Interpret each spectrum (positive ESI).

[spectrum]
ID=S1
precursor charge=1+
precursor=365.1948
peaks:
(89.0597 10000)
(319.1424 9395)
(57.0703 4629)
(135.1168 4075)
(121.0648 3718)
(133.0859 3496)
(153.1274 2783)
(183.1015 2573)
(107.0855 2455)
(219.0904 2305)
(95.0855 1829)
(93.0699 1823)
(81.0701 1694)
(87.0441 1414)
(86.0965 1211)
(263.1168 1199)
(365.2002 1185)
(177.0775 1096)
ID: Low-mass fragments fit 153.1274 C10H17O+, 135.1168 C10H15+, 121.0648 C8H9O+, 107.0855 C8H11+, 95.0855 C7H11+, 93.0699 C7H9+, 89.0597 C4H9O2+, 87.0441 C4H7O2+, 86.0965 C5H12N+, 81.0701 C6H9+, 57.0703 C4H9+. Possible markers: 89.0597 (polyethylene glycol unit). No formula scored well. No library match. Retention 192 s.

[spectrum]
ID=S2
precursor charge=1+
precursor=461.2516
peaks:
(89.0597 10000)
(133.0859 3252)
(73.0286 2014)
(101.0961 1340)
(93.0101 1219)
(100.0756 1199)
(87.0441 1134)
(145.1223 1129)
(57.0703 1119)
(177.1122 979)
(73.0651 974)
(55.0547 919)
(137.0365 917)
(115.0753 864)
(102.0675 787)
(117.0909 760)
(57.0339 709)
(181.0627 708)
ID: Likely formula C26H36O7 ([M+H]+, ion C26H37O7+). A better scan would help confirm this. Retention 250 s.
Fragment ions: 55.0547 C4H7+; 57.0339 C3H5O+; 57.0703 C4H9+; 73.0286 C3H5O2+; 73.0651 C4H9O+; 87.0441 C4H7O2+; 101.0961 C6H13O+; 115.0753 C6H11O2+; 117.0909 C6H13O2+; 145.1223 C8H17O2+

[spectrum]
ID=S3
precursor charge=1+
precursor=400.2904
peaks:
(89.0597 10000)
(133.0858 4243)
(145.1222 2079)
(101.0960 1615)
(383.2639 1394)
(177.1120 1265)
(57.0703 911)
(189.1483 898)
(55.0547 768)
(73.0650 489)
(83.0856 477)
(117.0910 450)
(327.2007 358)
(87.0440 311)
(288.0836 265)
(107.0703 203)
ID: [M+NH4]+ of C18H38O8, probably CCCCOCCOCCOCCOCCOCCOCCOCCO. Likely class: Organooxygen compounds. Retention 228 s.
Fragment ions: 55.0547 C4H7+; 57.0703 C4H9+ (piece *CCCC); 73.0650 C4H9O+ (piece *OCCCC); 83.0856 C6H11+; 89.0597 C4H9O2+ (piece *CCOCCO); 101.0960 C6H13O+ (piece *CCOCCCC); 117.0910 C6H13O2+ (piece *OCCOCCCC); 145.1222 C8H17O2+ (piece *CCOCCOCCCC); 177.1120 C8H17O4+ (piece *CCOCCOCCOCCO); 189.1483 C10H21O3+ (piece *CCOCCOCCOCCCC); 383.2639 C18H39O8+
Possible structures for C18H38O8 [M+NH4]+ (probability): CCCCOCCOCCOCCOCCOCCOCCOCCO, p=0.72; none of these, p=0.28

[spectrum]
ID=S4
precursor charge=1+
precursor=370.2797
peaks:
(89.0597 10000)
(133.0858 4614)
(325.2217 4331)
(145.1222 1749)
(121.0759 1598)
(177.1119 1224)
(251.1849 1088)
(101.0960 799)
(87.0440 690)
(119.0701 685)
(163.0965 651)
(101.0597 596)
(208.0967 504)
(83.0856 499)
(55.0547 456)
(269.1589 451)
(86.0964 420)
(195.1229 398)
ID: Losses from the precursor: C2H7N to 325.2217. Low-mass fragments fit 121.0759 C7H9N2+, 119.0701 C5H11O3+, 101.0597 C5H9O2+, 89.0597 C4H9O2+, 87.0440 C4H7O2+. Possible markers: 89.0597 (polyethylene glycol unit). No formula scored well. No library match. Retention 203 s.

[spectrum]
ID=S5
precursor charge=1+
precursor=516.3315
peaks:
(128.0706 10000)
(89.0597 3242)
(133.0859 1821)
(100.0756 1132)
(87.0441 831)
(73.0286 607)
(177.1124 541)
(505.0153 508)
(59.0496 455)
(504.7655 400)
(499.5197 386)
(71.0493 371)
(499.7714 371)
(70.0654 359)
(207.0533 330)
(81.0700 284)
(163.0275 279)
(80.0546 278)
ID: Candidate ion formulas, none certain: C30H46NO6+, score 0.69. Under C30H46NO6+: main product ions: 128.0706 C6H10NO2+, 100.0756 C5H10NO+, 87.0441 C4H7O2+, 73.0286 C3H5O2+, 59.0496 C3H7O+. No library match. Retention 250 s.

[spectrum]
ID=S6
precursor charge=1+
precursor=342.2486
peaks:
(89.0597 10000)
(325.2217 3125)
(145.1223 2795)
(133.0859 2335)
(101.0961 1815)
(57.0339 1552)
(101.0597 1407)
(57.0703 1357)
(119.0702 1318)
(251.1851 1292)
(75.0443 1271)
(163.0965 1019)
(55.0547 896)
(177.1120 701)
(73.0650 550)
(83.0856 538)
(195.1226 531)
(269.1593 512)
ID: Losses from the precursor: NH3 to 325.2217, C3H9NO2 to 251.1851. Low-mass fragments fit 119.0702 C5H11O3+, 101.0961 C6H13O+, 101.0597 C5H9O2+, 89.0597 C4H9O2+, 83.0856 C6H11+, 75.0443 C3H7O2+, 73.0650 C4H9O+, 57.0703 C4H9+, 57.0339 C3H5O+, 55.0547 C4H7+. Possible markers: 89.0597 (polyethylene glycol unit). No formula scored well. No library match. Retention 202 s.

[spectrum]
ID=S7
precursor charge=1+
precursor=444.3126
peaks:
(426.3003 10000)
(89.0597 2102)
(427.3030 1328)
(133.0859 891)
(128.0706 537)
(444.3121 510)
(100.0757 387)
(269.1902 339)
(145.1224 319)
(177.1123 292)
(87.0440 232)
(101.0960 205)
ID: Likely formula C27H41NO4 ([M+H]+, ion C27H42NO4+). Retention 234 s.
Fragment ions: 128.0706 C6H10NO2+; 426.3003 C27H40NO3+; 444.3121 C27H42NO4+ (precursor)

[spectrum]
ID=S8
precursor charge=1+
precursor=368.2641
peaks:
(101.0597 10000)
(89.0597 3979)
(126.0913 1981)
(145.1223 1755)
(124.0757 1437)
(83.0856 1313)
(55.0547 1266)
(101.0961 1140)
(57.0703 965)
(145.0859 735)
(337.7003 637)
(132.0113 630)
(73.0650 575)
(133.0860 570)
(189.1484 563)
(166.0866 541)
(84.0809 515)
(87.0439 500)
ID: Best ion formula, uncertain: C17H38NO7+. Retention 241 s.
Fragment ions: 55.0547 C4H7+; 57.0703 C4H9+; 73.0650 C4H9O+; 83.0856 C6H11+; 84.0809 C5H10N+; 87.0439 C4H7O2+; 89.0597 C4H9O2+; 101.0597 C5H9O2+; 101.0961 C6H13O+; 124.0757 C7H10NO+; 126.0913 C7H12NO+; 145.0859 C7H13O3+; 145.1223 C8H17O2+; 166.0866 C9H12NO2+; 189.1484 C10H21O3+

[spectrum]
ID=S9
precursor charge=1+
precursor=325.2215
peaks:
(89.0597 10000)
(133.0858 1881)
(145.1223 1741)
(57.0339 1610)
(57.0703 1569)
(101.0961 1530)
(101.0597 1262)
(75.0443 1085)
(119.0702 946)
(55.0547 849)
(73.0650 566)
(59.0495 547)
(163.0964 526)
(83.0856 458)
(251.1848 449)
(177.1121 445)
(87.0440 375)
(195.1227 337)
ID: Best ion formula, uncertain: C15H33O7+. Retention 202 s.
Fragment ions: 55.0547 C4H7+; 57.0339 C3H5O+; 57.0703 C4H9+; 59.0495 C3H7O+; 73.0650 C4H9O+; 75.0443 C3H7O2+; 83.0856 C6H11+; 89.0597 C4H9O2+; 101.0597 C5H9O2+; 101.0961 C6H13O+; 119.0702 C5H11O3+; 145.1223 C8H17O2+; 163.0964 C7H15O4+; 177.1121 C8H17O4+; 251.1848 C12H27O5+
Possible structures for C15H32O7 [M+H]+ (probability): CCCOCCOCCOCCOCCOCCOCCO, p=0.20; none of these, p=0.80

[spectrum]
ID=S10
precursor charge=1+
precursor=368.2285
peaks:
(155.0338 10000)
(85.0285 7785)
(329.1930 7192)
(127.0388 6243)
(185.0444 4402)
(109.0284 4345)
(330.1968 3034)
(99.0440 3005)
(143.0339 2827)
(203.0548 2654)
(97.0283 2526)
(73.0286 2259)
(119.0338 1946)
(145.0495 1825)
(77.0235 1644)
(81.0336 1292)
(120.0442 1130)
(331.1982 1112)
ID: Best ion formula, uncertain: C16H34NO8+. Retention 254 s.
Fragment ions: 73.0286 C3H5O2+; 77.0235 C2H5O3+; 81.0336 C5H5O+; 85.0285 C4H5O2+; 97.0283 C5H5O2+; 99.0440 C5H7O2+; 109.0284 C6H5O2+; 119.0338 C4H7O4+; 127.0388 C6H7O3+; 143.0339 C6H7O4+; 145.0495 C6H9O4+; 155.0338 C7H7O4+; 185.0444 C8H9O5+

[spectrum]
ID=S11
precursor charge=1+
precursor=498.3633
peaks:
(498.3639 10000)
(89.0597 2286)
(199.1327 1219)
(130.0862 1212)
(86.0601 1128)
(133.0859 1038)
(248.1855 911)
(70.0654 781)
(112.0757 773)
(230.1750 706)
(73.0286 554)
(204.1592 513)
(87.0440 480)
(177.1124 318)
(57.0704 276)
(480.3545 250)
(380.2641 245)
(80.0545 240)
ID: Losses from the precursor: H2O to 480.3545. Candidate ion formulas, none certain: C24H52NO9+, score 0.70. Under C24H52NO9+: main product ions: 480.3545 C24H50NO8+, 380.2641 C18H38NO7+, 248.1855 C12H26NO4+, 230.1750 C12H24NO3+, 204.1592 C10H22NO3+, 199.1327 C11H19O3+, 177.1124 C8H17O4+, 130.0862 C6H12NO2+, 112.0757 C6H10NO+, 89.0597 C4H9O2+, 87.0440 C4H7O2+, 86.0601 C4H8NO+, 73.0286 C3H5O2+, 70.0654 C4H8N+, 57.0704 C4H9+. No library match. Retention 254 s.

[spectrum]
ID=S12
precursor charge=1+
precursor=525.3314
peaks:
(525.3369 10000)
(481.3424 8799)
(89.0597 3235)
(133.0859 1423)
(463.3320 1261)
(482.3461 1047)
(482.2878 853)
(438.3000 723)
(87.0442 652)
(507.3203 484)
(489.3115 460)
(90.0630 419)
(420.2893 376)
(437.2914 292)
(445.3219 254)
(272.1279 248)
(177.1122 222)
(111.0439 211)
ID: Losses from the precursor: CO2 to 481.3424. Low-mass fragments fit 89.0597 C4H9O2+, 87.0442 C4H7O2+. Possible markers: 89.0597 (polyethylene glycol unit). No formula scored well. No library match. Retention 203 s.

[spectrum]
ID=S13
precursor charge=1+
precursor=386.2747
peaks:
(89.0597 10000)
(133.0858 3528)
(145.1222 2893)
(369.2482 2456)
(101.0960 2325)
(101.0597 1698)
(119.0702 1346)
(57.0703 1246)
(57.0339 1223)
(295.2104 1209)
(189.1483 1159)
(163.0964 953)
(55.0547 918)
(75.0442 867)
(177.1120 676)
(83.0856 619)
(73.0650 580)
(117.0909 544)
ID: Best ion formula, uncertain: C17H40NO8+. Retention 210 s.
Fragment ions: 55.0547 C4H7+; 57.0339 C3H5O+; 57.0703 C4H9+; 73.0650 C4H9O+; 75.0442 C3H7O2+; 83.0856 C6H11+; 89.0597 C4H9O2+; 101.0597 C5H9O2+; 101.0960 C6H13O+; 117.0909 C6H13O2+; 119.0702 C5H11O3+; 145.1222 C8H17O2+; 163.0964 C7H15O4+; 177.1120 C8H17O4+; 189.1483 C10H21O3+; 295.2104 C14H31O6+; 369.2482 C17H37O8+

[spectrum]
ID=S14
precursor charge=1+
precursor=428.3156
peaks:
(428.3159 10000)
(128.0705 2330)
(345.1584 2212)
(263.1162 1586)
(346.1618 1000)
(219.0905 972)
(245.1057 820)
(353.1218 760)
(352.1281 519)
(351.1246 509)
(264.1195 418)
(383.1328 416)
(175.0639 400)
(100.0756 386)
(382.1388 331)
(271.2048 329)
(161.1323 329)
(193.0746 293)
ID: Best ion formula, uncertain: C27H42NO3+. Retention 256 s.

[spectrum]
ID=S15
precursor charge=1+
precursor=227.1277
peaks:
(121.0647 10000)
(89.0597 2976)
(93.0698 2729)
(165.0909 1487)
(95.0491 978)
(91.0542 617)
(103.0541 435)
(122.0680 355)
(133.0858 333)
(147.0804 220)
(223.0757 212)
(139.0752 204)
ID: [M+H]+ of C12H18O4, probably 2-[2-(2-phenoxyethoxy)ethoxy]ethanol, OCCOCCOCCOc1ccccc1. Retention 208 s.
Fragment ions: 89.0597 C4H9O2+ (piece *CCOCCO); 91.0542 C7H7+; 93.0698 C7H9+; 95.0491 C6H7O+ (piece *Oc1ccccc1); 103.0541 C8H7+; 121.0647 C8H9O+ (piece *CCOc1ccccc1); 165.0909 C10H13O2+ (piece *CCOCCOc1ccccc1)
Possible structures for C12H18O4 [M+H]+ (probability): 2-[2-(2-phenoxyethoxy)ethoxy]ethanol, OCCOCCOCCOc1ccccc1, p=0.75; none of these, p=0.25

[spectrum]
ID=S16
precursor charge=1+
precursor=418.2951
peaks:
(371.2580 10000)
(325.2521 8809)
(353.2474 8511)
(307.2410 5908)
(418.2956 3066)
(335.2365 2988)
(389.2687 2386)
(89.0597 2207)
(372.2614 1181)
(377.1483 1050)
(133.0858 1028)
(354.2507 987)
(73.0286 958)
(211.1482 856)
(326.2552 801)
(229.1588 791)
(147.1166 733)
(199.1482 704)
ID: Best ion formula, uncertain: C25H40NO4+. A better scan would help confirm this. Retention 243 s.
Fragment ions: 73.0286 C3H5O2+; 147.1166 C11H15+; 199.1482 C15H19+; 211.1482 C16H19+; 229.1588 C16H21O+; 307.2410 C23H31+; 325.2521 C23H33O+; 335.2365 C24H31O+; 353.2474 C24H33O2+; 371.2580 C24H35O3+; 389.2687 C24H37O4+; 418.2956 C25H40NO4+ (precursor)

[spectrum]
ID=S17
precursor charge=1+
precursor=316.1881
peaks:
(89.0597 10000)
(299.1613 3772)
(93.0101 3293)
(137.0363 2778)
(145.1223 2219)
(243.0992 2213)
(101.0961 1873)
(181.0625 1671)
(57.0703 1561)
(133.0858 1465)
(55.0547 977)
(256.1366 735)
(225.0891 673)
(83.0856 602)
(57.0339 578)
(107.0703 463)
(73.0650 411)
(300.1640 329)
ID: Losses from the precursor: NH3 to 299.1613. Low-mass fragments fit 145.1223 C8H17O2+, 101.0961 C6H13O+, 89.0597 C4H9O2+, 83.0856 C6H11+, 57.0703 C4H9+, 57.0339 C3H5O+, 55.0547 C4H7+. Possible markers: 89.0597 (polyethylene glycol unit). No formula scored well. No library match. Retention 252 s.

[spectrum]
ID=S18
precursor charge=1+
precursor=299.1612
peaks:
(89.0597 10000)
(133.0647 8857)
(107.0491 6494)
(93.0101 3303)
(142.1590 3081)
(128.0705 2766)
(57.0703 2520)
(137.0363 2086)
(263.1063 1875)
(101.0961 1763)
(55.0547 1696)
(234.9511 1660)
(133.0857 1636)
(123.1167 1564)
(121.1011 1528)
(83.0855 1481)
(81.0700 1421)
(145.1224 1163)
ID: Low-mass fragments fit 145.1224 C8H17O2+, 142.1590 C9H20N+, 123.1167 C9H15+, 121.1011 C9H13+, 107.0491 C7H7O+, 101.0961 C6H13O+, 89.0597 C4H9O2+, 83.0855 C6H11+, 81.0700 C6H9+, 57.0703 C4H9+, 55.0547 C4H7+. Possible markers: 89.0597 (polyethylene glycol unit). No formula scored well. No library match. Retention 253 s.

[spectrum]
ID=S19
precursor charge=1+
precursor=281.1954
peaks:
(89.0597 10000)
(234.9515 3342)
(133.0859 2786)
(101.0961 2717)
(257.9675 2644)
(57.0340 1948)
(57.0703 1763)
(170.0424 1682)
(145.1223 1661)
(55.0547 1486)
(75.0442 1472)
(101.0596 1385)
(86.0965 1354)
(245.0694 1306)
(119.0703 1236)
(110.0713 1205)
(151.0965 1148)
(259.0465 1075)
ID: Low-mass fragments fit 145.1223 C8H17O2+, 119.0703 C5H11O3+, 101.0961 C6H13O+, 89.0597 C4H9O2+, 86.0965 C5H12N+, 75.0442 C3H7O2+, 57.0703 C4H9+, 57.0340 C3H5O+, 55.0547 C4H7+. Possible markers: 89.0597 (polyethylene glycol unit). No formula scored well. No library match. Retention 193 s.

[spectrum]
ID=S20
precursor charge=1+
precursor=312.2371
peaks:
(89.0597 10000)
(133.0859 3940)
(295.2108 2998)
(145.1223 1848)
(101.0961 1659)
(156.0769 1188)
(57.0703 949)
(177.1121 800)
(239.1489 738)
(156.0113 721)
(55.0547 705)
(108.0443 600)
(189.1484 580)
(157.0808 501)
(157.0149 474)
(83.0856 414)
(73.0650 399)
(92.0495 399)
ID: [M+NH4]+ of C14H30O6, probably 2-[2-[2-[2-(2-butoxyethoxy)ethoxy]ethoxy]ethoxy]ethanol, CCCCOCCOCCOCCOCCOCCO. Likely class: Organooxygen compounds. Retention 214 s.
Fragment ions: 55.0547 C4H7+; 57.0703 C4H9+ (piece *CCCC); 83.0856 C6H11+; 89.0597 C4H9O2+ (piece *CCOCCO); 101.0961 C6H13O+ (piece *CCOCCCC); 145.1223 C8H17O2+ (piece *CCOCCOCCCC); 239.1489 C10H23O6+ (piece *OCCOCCOCCOCCOCCO); 295.2108 C14H31O6+
Possible structures for C14H30O6 [M+NH4]+ (probability): 2-[2-[2-[2-(2-butoxyethoxy)ethoxy]ethoxy]ethoxy]ethanol, CCCCOCCOCCOCCOCCOCCO, p=0.73; none of these, p=0.27

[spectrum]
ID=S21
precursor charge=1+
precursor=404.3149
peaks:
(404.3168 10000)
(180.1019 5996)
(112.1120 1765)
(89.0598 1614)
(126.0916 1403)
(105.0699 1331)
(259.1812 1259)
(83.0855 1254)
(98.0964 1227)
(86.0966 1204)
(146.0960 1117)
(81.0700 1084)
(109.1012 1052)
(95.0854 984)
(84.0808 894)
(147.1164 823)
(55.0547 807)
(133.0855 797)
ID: Best ion formula, uncertain: C25H42NO3+. Retention 249 s.
Fragment ions: 55.0547 C4H7+; 81.0700 C6H9+; 83.0855 C6H11+; 84.0808 C5H10N+; 86.0966 C5H12N+; 95.0854 C7H11+; 98.0964 C6H12N+; 105.0699 C8H9+; 109.1012 C8H13+; 112.1120 C7H14N+; 126.0916 C7H12NO+; 146.0960 C10H12N+; 147.1164 C11H15+; 180.1019 C10H14NO2+; 404.3168 C25H42NO3+ (precursor)

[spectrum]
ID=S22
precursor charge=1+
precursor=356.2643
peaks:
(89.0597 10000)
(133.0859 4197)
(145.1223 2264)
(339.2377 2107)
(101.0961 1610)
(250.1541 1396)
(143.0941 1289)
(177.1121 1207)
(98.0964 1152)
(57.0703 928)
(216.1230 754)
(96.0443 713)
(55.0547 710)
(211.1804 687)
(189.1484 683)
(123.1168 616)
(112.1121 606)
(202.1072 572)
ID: [M+NH4]+ of C16H34O7; best candidate, uncertain: CCCCOCCOCCOCCOCCOCCOCCO. Retention 222 s.
Fragment ions: 55.0547 C4H7+; 57.0703 C4H9+; 89.0597 C4H9O2+; 101.0961 C6H13O+; 123.1168 C9H15+; 145.1223 C8H17O2+; 177.1121 C8H17O4+; 189.1484 C10H21O3+; 339.2377 C16H35O7+
Possible structures for C16H34O7 [M+NH4]+ (probability): CCCCOCCOCCOCCOCCOCCOCCO, p=0.66; CC(C)COCCOCCOCCOCCOCCOCCO, p=0.03; none of these, p=0.31

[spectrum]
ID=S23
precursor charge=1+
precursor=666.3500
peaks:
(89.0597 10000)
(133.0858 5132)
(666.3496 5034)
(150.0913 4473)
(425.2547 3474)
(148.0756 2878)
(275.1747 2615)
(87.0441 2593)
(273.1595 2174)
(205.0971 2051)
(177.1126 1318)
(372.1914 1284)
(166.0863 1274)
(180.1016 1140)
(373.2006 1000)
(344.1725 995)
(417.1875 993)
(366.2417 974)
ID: Low-mass fragments fit 150.0913 C9H12NO+, 89.0597 C4H9O2+, 87.0441 C4H7O2+. Possible markers: 89.0597 (polyethylene glycol unit). No formula scored well. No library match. Retention 242 s.

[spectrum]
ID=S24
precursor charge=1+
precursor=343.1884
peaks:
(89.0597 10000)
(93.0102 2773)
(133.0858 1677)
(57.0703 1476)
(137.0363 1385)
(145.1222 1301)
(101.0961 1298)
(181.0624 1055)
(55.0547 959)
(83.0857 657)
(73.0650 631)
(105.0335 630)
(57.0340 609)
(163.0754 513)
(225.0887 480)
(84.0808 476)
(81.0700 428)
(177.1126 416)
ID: Best ion formula, uncertain: C14H32O7P+. The call may need more than this one scan. Retention 252 s.
Fragment ions: 55.0547 C4H7+; 57.0340 C3H5O+; 57.0703 C4H9+; 73.0650 C4H9O+; 81.0700 C6H9+; 83.0857 C6H11+; 89.0597 C4H9O2+; 101.0961 C6H13O+; 105.0335 C7H5O+; 137.0363 C4H10O3P+; 145.1222 C8H17O2+; 163.0754 C10H11O2+; 177.1126 C8H17O4+; 181.0624 C6H14O4P+; 225.0887 C8H18O5P+
Possible structures for C14H31O7P [M+H]+ (probability): bis(2-butoxyethyl) 2-hydroxyethyl phosphate, CCCCOCCOP(=O)(OCCO)OCCOCCCC, p=0.12; none of these, p=0.88

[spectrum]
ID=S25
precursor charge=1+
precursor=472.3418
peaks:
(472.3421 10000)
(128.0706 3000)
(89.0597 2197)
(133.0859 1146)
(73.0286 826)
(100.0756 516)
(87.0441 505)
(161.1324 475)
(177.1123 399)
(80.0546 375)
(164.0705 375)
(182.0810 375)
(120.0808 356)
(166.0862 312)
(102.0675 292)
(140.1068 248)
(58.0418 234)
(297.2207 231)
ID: Best ion formula, uncertain: C29H46NO4+. Retention 251 s.
Fragment ions: 73.0286 C3H5O2+; 87.0441 C4H7O2+; 100.0756 C5H10NO+; 120.0808 C8H10N+; 128.0706 C6H10NO2+; 140.1068 C8H14NO+; 161.1324 C12H17+; 164.0705 C9H10NO2+; 166.0862 C9H12NO2+; 182.0810 C9H12NO3+; 297.2207 C21H29O+; 472.3421 C29H46NO4+ (precursor)

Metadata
Species: Homo sapiens
MS platform: Q Exactive
Study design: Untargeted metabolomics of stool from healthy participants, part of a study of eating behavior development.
Method: C18 RP-UHPLC, Q Exactive, positive mode
Extract: ethanol-water (9:1)
Material: stool
Clinical group: healthy
Project: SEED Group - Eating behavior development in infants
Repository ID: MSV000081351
